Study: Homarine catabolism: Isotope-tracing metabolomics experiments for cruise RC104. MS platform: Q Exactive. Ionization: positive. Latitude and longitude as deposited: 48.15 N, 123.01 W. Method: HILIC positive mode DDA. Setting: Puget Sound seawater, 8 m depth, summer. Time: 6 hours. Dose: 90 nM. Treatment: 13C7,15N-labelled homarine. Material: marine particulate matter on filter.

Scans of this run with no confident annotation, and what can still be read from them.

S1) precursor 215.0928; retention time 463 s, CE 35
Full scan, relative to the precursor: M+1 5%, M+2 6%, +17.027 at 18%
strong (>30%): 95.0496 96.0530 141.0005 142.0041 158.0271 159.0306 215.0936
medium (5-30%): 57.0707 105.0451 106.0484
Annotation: Losses from the precursor: C4H8 to 159.0306. Low-mass fragments fit 105.0451 C6H5N2+, 95.0496 C6H7O+. Formula: undetermined. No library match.

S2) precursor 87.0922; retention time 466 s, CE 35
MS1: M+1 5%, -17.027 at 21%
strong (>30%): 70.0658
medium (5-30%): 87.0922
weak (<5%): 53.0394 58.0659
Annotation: Ion C4H11N2+, likely [M+H]+ of C4H10N2; structure open.
Peak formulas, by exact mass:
  87.0922 = C4H11N2+ precursor
  70.0658 = C4H8N+ (NH3 lost)
Possible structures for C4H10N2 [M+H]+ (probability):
  0.11 2-methylprop-1-ene-1,1-diamine, CC(C)=C(N)N
  0.04 1-imino-2-methylpropan-2-amine, CC(C)(N)C=N
  0.04 but-3-ene-1,1-diamine, C=CCC(N)N
  0.04 2-(methylideneamino)propan-2-amine, C=NC(C)(C)N
  0.03 pyrrolidin-3-amine, NC1CCNC1
  0.74 something else

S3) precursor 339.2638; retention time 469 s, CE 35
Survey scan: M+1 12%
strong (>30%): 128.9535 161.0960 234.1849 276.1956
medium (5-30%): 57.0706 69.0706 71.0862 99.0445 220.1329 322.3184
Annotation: Low-mass fragments fit 161.0960 C11H13O+, 99.0445 C5H7O2+. Formula: undetermined. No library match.

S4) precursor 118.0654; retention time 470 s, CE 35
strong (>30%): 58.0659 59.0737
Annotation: Composition C8H8N+; not identified further. The spectrum may be mixed.

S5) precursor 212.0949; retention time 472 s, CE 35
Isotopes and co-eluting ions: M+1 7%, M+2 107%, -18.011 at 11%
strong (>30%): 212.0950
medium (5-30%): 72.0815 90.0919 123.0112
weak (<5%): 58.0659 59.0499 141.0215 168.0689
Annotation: Composition C7H18NO4S+; not identified further. Likely class: Organic sulfonic acids and derivatives.
Peak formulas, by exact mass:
  212.0950 = C7H18NO4S+ precursor
  168.0689 = C5H14NO3S+ (C2H4O lost)
  141.0215 = C3H9O4S+ (C4H9N lost)
  123.0112 = C3H7O3S+ (C4H11NO lost)
  90.0919 = C4H12NO+
  72.0815 = C4H10N+
  59.0499 = C3H7O+
  58.0659 = C3H8N+
Possible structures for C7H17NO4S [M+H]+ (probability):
  0.30 C[N+](C)(CCO)CCCS(=O)(=O)[O-]
  0.70 something else

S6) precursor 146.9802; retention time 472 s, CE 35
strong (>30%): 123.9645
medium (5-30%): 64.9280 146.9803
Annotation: Probably not a sample metabolite as such: magnesium adduct ion, MgC2H4N2O2Cl+.

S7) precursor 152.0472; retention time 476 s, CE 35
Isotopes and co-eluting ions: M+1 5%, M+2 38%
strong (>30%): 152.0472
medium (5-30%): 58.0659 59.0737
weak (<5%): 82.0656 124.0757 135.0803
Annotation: Ion C6H11KNO+, likely [M+K]+ of C6H11NO; structure open. Another ion of the same compound would help confirm this.
Peak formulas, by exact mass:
  152.0472 = C6H11KNO+ precursor
  58.0659 = C3H8N+ (C3H3KO lost)

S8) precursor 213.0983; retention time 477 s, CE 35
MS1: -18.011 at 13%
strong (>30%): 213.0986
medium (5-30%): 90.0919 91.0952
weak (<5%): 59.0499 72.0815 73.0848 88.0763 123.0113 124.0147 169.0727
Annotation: Composition C7H18NO4S+; not identified further. Likely class: Organic sulfonic acids and derivatives. The selected precursor is its M+1 isotope peak.

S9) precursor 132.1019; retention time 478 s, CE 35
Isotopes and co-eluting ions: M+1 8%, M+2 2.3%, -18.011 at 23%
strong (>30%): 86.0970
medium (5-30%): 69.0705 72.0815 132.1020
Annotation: [M+H]+ of C6H13NO2; a weak lead is Leucine, CC(C)CC(N)C(=O)O or something close to it. Likely class: Carboxylic acids and derivatives.
Peak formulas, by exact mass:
  132.1020 = C6H14NO2+ precursor
  86.0970 = C5H12N+ (CH2O2 lost)
  72.0815 = C4H10N+ (C2H4O2 lost)
  69.0705 = C5H9+ (CH5NO2 lost)
Possible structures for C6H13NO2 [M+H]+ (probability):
  0.55 Leucine, CC(C)CC(N)C(=O)O
  0.09 Isoleucine, CCC(C)C(N)C(=O)O
  0.36 something else

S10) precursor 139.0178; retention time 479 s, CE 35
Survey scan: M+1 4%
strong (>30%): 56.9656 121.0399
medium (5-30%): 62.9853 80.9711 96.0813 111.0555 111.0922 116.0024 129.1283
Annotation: Probably not a sample metabolite as such: calcium adduct ion, CaC4H7N2O+.

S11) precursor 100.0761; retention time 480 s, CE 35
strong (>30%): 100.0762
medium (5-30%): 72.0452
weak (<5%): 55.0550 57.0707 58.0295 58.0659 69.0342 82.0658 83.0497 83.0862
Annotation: Ion C5H10NO+, likely [M+H]+ of C5H9NO; structure open.
Peak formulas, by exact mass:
  100.0762 = C5H10NO+ precursor
  83.0497 = C5H7O+ (NH3 lost)
  82.0658 = C5H8N+ (H2O lost)
  72.0452 = C3H6NO+ (C2H4 lost)
  69.0342 = C4H5O+ (CH5N lost)
  58.0659 = C3H8N+ (C2H2O lost)
  58.0295 = C2H4NO+ (C3H6 lost)
  57.0707 = C4H9+ (HNCO lost)
  55.0550 = C4H7+ (CH3NO lost)
Possible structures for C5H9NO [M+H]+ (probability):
  0.17 Butyl isocyanate, CCCCN=C=O
  0.07 4-ethylazetidin-2-one, CCC1CC(=O)N1
  0.76 something else

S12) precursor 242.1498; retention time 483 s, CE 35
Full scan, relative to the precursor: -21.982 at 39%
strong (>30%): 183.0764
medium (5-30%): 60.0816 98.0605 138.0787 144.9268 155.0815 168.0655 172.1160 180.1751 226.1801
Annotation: Losses from the precursor: C3H9N to 183.0764. Low-mass fragments fit 168.0655 C8H10NO3+, 155.0815 C7H11N2O2+, 98.0605 C5H8NO+. Formula: undetermined. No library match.

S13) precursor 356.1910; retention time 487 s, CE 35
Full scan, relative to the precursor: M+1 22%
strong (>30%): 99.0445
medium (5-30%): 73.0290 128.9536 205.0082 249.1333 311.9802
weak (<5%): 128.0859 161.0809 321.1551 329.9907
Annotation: Tentative formulas, best first: C14H30NO9+ 0.72. Top candidate: [M+NH4]+ of C14H26O9. If C14H30NO9+: fragment formulas: 321.1551 C14H25O8+, 249.1333 C11H21O6+, 161.0809 C7H13O4+, 99.0445 C5H7O2+, 73.0290 C3H5O2+. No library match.

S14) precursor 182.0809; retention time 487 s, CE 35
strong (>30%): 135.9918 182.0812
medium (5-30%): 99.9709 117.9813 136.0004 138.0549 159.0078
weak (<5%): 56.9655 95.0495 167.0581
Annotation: Tentative composition C9H12NO3+. The call may need more than this one scan. The spectrum may be mixed.

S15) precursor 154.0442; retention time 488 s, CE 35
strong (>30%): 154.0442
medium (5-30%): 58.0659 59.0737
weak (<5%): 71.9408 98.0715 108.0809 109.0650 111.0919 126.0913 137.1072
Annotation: Low-mass fragments fit 109.0650 C7H9O+. Formula: undetermined. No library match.

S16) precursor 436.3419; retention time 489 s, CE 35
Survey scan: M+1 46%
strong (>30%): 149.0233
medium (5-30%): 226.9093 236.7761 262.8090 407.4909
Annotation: Tentative composition C26H46NO4+. Likely class: Benzene and substituted derivatives.
Peak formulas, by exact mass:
  149.0233 = C8H5O3+

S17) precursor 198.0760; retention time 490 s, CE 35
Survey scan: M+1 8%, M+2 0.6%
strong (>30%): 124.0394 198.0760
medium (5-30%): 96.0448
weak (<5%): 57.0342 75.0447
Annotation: Ion C9H12NO4+, likely [M+H]+ of C9H11NO4; structure open.
Peak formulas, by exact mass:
  198.0760 = C9H12NO4+ precursor
  124.0394 = C6H6NO2+ (C3H6O2 lost)
  96.0448 = C5H6NO+
Possible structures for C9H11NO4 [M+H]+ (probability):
  0.40 2,3-dihydroxypropyl pyridine-2-carboxylate, O=C(OCC(O)CO)c1ccccn1
  0.60 something else

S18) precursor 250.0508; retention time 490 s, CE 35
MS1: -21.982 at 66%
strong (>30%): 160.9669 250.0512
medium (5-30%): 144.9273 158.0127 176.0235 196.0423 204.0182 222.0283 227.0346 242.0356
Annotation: Composition C7H17KNO4S+; not identified further. Another ion of the same compound would help confirm this.

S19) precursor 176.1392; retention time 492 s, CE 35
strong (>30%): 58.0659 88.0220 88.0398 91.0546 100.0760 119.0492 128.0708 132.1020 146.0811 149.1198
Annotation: Composition C7H18N3O2+; not identified further. This scan alone may not settle the call.

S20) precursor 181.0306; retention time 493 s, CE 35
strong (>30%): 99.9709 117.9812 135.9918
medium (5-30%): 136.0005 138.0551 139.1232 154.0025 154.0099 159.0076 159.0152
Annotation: Formula: undetermined. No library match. The spectrum may be mixed.

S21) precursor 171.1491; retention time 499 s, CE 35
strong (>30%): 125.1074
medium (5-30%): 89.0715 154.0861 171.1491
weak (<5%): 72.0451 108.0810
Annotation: Ion C9H19N2O+, likely [M+H]+ of C9H18N2O; structure open. The spectrum may be mixed.
Peak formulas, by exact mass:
  171.1491 = C9H19N2O+ precursor
  125.1074 = C7H13N2+ (C2H6O lost)
  89.0715 = C3H9N2O+ (C6H10 lost)
  72.0451 = C3H6NO+ (C6H13N lost)

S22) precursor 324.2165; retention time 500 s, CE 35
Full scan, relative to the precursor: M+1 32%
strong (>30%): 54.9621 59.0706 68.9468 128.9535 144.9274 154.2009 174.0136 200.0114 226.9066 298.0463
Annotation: Tentative composition C18H30NO4+. Much of the strong signal is not assigned to this ion.

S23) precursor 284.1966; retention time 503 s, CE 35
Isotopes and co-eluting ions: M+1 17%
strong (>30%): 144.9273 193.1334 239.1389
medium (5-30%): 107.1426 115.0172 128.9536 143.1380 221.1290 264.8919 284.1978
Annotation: Tentative composition C14H26N3O3+. This scan alone may not settle the call.
Peak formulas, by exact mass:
  284.1978 = C14H26N3O3+ precursor
  239.1389 = C12H19N2O3+ (C2H7N lost)
  221.1290 = C12H17N2O2+ (C2H9NO lost)
  193.1334 = C11H17N2O+ (C3H9NO2 lost)

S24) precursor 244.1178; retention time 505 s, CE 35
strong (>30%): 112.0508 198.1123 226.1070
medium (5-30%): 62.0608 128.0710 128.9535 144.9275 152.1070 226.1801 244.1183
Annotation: Tentative composition C11H18NO5+. The spectrum may be mixed.
Peak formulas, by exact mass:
  244.1183 = C11H18NO5+ precursor
  226.1070 = C11H16NO4+ (H2O lost)
  198.1123 = C10H16NO3+ (CH2O2 lost)
  152.1070 = C9H14NO+ (C2H4O4 lost)
  128.0710 = C6H10NO2+
  62.0608 = C2H8NO+

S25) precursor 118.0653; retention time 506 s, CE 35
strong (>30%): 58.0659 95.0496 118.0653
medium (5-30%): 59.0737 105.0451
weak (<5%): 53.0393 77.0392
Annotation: Composition C8H8N+; not identified further. The spectrum may be mixed.

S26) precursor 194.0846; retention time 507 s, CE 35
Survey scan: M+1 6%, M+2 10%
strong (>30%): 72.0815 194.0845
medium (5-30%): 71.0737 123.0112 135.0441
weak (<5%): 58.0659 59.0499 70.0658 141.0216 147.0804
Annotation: Tentative composition C7H16NO3S+.
Peak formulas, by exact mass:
  194.0845 = C7H16NO3S+ precursor
  123.0112 = C3H7O3S+ (C4H9N lost)
  72.0815 = C4H10N+
  58.0659 = C3H8N+

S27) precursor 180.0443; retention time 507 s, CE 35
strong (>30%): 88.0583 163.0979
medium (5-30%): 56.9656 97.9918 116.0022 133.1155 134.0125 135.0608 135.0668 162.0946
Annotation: Probably not a sample metabolite as such: calcium adduct ion, CaC6H10N3O+. This scan alone may not settle the call. The spectrum may be mixed.

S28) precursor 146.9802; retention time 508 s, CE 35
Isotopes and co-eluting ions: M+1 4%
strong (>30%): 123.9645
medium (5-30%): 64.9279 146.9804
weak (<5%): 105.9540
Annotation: Probably not a sample metabolite as such: magnesium adduct ion, MgC2H4N2O2Cl+.

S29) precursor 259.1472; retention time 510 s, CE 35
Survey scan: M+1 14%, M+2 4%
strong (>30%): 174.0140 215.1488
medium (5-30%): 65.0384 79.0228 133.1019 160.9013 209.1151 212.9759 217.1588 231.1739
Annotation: Low-mass fragments fit 133.1019 C10H13+, 65.0384 C5H5+. Formula: undetermined. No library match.

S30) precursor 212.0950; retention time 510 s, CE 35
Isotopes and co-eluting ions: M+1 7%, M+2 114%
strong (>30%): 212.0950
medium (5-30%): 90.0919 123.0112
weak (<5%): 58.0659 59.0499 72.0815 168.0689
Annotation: Composition C7H18NO4S+; not identified further. Likely class: Organic sulfonic acids and derivatives.
Peak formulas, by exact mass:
  212.0950 = C7H18NO4S+ precursor
  168.0689 = C5H14NO3S+ (C2H4O lost)
  123.0112 = C3H7O3S+ (C4H11NO lost)
  90.0919 = C4H12NO+
  72.0815 = C4H10N+
  59.0499 = C3H7O+
  58.0659 = C3H8N+
Possible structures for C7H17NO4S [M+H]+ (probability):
  0.30 C[N+](C)(CCO)CCCS(=O)(=O)[O-]
  0.70 something else

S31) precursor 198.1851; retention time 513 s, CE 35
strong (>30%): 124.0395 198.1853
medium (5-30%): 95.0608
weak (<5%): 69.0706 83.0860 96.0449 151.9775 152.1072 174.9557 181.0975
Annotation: Tentative composition C12H24NO+. The spectrum may be mixed.

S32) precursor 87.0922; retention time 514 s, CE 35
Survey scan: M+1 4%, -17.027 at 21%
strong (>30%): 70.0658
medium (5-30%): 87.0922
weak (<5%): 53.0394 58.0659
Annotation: Ion C4H11N2+, likely [M+H]+ of C4H10N2; structure open.
Peak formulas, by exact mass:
  87.0922 = C4H11N2+ precursor
  70.0658 = C4H8N+ (NH3 lost)
Possible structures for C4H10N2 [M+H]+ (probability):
  0.11 2-methylprop-1-ene-1,1-diamine, CC(C)=C(N)N
  0.04 1-imino-2-methylpropan-2-amine, CC(C)(N)C=N
  0.04 but-3-ene-1,1-diamine, C=CCC(N)N
  0.04 2-(methylideneamino)propan-2-amine, C=NC(C)(C)N
  0.03 pyrrolidin-3-amine, NC1CCNC1
  0.74 something else

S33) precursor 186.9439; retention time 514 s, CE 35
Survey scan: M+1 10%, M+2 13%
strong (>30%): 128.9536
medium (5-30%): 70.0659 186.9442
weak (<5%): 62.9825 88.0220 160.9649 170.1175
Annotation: Likely inorganic or metal-containing ion.

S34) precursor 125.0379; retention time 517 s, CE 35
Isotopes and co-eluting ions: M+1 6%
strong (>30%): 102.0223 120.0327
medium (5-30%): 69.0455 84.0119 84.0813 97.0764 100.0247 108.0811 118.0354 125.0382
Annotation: Formula: undetermined. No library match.
